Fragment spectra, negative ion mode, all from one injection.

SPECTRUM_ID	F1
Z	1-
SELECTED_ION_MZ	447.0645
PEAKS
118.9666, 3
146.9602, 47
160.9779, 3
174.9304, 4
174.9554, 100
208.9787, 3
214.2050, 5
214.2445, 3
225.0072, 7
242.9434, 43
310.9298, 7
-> Reads as inorganic or metal-containing ion. The spectrum may be mixed. tR 8.9 min. CE 40.

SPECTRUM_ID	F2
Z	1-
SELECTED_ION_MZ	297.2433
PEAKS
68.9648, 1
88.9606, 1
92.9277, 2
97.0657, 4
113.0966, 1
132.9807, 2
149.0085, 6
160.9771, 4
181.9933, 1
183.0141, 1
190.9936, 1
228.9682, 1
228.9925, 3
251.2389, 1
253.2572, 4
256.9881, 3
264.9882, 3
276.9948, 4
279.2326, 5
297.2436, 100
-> Formula: undetermined. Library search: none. tR 8.9 min. CE 40.

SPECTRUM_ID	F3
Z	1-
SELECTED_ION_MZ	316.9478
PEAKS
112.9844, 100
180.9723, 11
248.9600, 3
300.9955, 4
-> Likely salt cluster ion: C5HO6F6Na2-. tR 8.9 min. CE 40.

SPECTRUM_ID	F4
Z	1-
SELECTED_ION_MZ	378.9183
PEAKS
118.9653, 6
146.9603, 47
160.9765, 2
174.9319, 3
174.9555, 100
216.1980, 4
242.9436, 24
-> Reads as inorganic or metal-containing ion. tR 8.9 min. CE 40.

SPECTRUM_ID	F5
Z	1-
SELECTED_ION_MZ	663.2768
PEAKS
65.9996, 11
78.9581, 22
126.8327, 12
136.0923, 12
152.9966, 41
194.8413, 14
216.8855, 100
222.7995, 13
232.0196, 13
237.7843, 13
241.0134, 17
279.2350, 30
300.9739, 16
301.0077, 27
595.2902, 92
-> Best ion formula, uncertain: C28H49NaO14P-. Another ion of the same compound would help confirm this. tR 8.9 min. CE 40.

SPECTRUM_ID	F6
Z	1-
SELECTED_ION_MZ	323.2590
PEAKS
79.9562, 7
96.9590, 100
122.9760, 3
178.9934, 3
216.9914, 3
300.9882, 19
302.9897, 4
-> Best ion formula, uncertain: C20H35O3-. Another ion of the same compound would help confirm this. The spectrum may be mixed. tR 8.9 min. CE 40.

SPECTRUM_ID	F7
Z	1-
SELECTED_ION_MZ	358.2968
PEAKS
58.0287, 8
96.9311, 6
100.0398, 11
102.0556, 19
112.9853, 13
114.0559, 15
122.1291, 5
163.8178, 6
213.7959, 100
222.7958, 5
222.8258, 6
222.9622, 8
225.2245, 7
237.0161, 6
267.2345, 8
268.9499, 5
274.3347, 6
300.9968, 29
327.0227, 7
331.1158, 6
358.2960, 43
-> Best ion formula, uncertain: C20H40NO4-. A better scan would help confirm this. Much of the strong signal is not assigned to this ion. The spectrum may be mixed. tR 8.9 min. CE 40.

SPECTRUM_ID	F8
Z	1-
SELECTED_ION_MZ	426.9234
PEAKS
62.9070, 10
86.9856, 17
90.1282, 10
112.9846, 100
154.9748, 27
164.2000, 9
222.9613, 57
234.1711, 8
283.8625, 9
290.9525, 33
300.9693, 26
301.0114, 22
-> Reads as inorganic or metal-containing ion. tR 8.9 min. CE 40.

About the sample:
Organism: Triticum aestivum
MS platform: Thermo Q Exactive HF-X Orbitrap
Preparation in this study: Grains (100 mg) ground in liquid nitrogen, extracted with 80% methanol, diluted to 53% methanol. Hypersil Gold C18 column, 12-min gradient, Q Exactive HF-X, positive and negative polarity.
This injection: strain: Zhengmai 7698; material: grain; method: negative polarity, C18; extract: 80% methanol; sample source: wheat grains
Study: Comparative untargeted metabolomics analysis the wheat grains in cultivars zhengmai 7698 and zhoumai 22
